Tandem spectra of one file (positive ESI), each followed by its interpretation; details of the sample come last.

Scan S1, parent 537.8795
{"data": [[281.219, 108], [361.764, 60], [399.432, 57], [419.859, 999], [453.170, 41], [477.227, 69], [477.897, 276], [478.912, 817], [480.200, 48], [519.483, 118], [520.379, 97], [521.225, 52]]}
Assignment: Likely inorganic or metal-containing ion. This scan alone may not settle the call. Estimated probability 0.78. Retention 29.1 min.

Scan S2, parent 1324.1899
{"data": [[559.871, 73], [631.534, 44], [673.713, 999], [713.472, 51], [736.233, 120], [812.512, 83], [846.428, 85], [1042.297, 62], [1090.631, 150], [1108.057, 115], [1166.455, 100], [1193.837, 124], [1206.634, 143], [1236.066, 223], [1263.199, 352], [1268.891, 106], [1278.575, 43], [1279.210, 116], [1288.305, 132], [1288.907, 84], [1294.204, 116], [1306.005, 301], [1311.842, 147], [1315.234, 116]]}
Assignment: The ion is C90H156NaO4+. Another ion of the same compound would help confirm this. Retention 29.3 min.

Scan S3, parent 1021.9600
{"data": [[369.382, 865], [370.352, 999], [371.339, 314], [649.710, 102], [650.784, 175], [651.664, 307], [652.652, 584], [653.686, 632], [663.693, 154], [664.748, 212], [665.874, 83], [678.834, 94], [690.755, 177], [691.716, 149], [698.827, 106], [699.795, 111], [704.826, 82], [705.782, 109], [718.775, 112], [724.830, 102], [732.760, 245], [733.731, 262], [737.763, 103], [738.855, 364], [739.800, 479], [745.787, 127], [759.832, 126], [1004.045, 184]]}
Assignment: Best ion formula, uncertain: C72H123O2+. The selected precursor is its M+2 isotope peak. Retention 29.3 min.

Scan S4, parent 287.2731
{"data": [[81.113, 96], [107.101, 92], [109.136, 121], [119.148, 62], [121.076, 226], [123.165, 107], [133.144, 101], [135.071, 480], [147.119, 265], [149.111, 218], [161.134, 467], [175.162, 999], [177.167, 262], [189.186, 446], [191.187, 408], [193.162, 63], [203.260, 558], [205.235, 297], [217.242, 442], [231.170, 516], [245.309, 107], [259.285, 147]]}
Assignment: The ion is C21H35+. This scan alone may not settle the call. Much of the strong signal is not assigned to this ion. Retention 29.3 min.

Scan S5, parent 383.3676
{"data": [[95.085, 399, "C7H11+"], [97.101, 172, "C7H13+"], [109.101, 523, "C8H13+"], [111.117, 149, "C8H15+"], [121.101, 267, "C9H13+"], [123.117, 269, "C9H15+"], [133.101, 195, "C10H13+"], [135.117, 776, "C10H15+"], [137.133, 187, "C10H17+"], [147.117, 986, "C11H15+"], [149.133, 533, "C11H17+"], [161.133, 999, "C12H17+"], [163.148, 316, "C12H19+"], [175.148, 515, "C13H19+"], [177.164, 145, "C13H21+"], [189.164, 400, "C14H21+"], [201.164, 205, "C15H21+"], [203.180, 350, "C15H23+"], [215.180, 415, "C16H23+"], [217.195, 182, "C16H25+"], [229.195, 237, "C17H25+"], [243.211, 393, "C18H27+"], [247.242, 249, "C18H31+"], [257.227, 362, "C19H29+"], [273.258, 356, "C20H33+"], [287.274, 168, "C21H35+ (C7H12 lost)"], [301.289, 199, "C22H37+ (C6H10 lost)"], [327.078, 211]]}
Assignment: The ion is C28H47+. Likely class: Steroids and steroid derivatives. Estimated probability 1.00. Retention 28.9 min.
Possible structures (probability): Campesterol, CC(C)C(C)CCC(C)C1CCC2C3CC=C4CC(O)CCC4(C)C3CCC12C as [M+H-H2O]+ 30%; 6alpha-hydroxycampestanol, CC(C)C(C)CCC(C)C1CCC2C3CC(O)C4CC(O)CCC4(C)C3CCC12C as [M+H-2H2O]+ 4%; none of these 66%

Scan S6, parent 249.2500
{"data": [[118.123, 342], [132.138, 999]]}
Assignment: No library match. No formula scored well. Retention 29.2 min.

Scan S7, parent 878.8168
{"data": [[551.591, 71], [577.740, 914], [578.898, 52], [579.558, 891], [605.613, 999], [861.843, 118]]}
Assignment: Best ion formula, uncertain: C55H108NO6+. This scan alone may not settle the call. Estimated probability 0.82. Retention 28.7 min.

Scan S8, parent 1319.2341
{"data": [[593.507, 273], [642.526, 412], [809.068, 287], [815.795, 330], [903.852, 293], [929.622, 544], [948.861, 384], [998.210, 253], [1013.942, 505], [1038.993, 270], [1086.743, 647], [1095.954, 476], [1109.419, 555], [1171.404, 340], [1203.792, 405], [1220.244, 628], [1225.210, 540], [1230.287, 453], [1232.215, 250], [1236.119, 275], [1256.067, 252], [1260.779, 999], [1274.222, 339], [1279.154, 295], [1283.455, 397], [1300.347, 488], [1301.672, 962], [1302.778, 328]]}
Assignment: Best ion formula, uncertain: C90H160NO4+. Another ion of the same compound would help confirm this. Retention 29.2 min.

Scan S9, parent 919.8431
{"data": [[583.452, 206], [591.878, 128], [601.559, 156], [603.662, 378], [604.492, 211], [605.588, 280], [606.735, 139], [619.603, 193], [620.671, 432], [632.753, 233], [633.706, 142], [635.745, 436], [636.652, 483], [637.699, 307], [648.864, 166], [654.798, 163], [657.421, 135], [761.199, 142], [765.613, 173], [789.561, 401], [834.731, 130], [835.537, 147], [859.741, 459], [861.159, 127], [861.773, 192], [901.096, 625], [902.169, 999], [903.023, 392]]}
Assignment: Best ion formula, uncertain: C57H111N2O6+. Another ion of the same compound would help confirm this. Retention 28.8 min.

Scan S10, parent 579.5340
{"data": [[95.085, 568, "C7H11+"], [96.089, 30], [97.101, 237, "C7H13+"], [109.101, 417, "C8H13+"], [111.117, 119, "C8H15+"], [121.101, 40, "C9H13+"], [123.117, 249, "C9H15+"], [125.133, 37, "C9H17+"], [135.117, 42, "C10H15+"], [137.133, 124, "C10H17+"], [149.133, 23, "C11H17+"], [151.149, 53, "C11H19+"], [165.164, 31, "C12H21+"], [221.227, 30, "C16H29+"], [239.238, 149, "C16H31O+"], [249.258, 25, "C18H33+"], [266.257, 23], [267.269, 78, "C18H35O+"], [579.535, 999, "precursor"]]}
Assignment: Best ion formula, uncertain: C37H71O4+. Retention 28.8 min.

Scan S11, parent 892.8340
{"data": [[565.574, 47], [577.569, 210], [579.545, 57], [591.615, 860], [593.609, 999], [605.622, 843, "C41H81O2+"], [619.630, 288], [621.655, 69, "C42H85O2+"], [875.924, 148]]}
Assignment: Best ion formula, uncertain: C56H110NO6+. Likely class: Glycerolipids. This scan alone may not settle the call. Estimated probability 0.79. Retention 29.1 min.

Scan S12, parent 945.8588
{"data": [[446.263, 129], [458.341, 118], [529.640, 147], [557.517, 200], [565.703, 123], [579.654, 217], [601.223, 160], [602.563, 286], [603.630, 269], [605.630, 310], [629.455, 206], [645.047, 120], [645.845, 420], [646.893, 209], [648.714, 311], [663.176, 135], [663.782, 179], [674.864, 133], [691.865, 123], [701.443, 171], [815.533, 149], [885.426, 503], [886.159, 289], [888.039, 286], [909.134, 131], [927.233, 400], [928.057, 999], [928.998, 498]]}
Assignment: Best ion formula, uncertain: C59H113N2O6+. Another ion of the same compound would help confirm this. Retention 28.7 min.

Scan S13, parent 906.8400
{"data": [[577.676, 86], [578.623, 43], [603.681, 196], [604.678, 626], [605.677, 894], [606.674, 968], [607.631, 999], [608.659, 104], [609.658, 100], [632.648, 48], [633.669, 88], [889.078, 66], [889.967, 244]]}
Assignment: Best ion formula, uncertain: C57H110NO6+. The selected precursor is its M+2 isotope peak. Retention 28.9 min.

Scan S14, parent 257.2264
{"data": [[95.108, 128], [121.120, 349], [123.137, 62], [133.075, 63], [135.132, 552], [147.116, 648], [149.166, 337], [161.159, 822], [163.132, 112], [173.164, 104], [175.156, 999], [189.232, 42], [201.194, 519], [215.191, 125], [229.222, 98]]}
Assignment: The ion is C19H29+. This scan alone may not settle the call. Much of the strong signal is not assigned to this ion. Retention 29.3 min.

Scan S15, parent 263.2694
{"data": [[132.139, 999, "C7H18NO+"], [245.227, 47]]}
Assignment: Best ion formula, uncertain: C14H35N2O2+. Estimated probability 0.74. Retention 28.9 min.

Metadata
Species: Homo sapiens
MS platform: LTQ Velos ETD
Clinical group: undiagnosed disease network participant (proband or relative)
Material: blood plasma
Method: LC-MS/MS lipidomics positive mode
Study: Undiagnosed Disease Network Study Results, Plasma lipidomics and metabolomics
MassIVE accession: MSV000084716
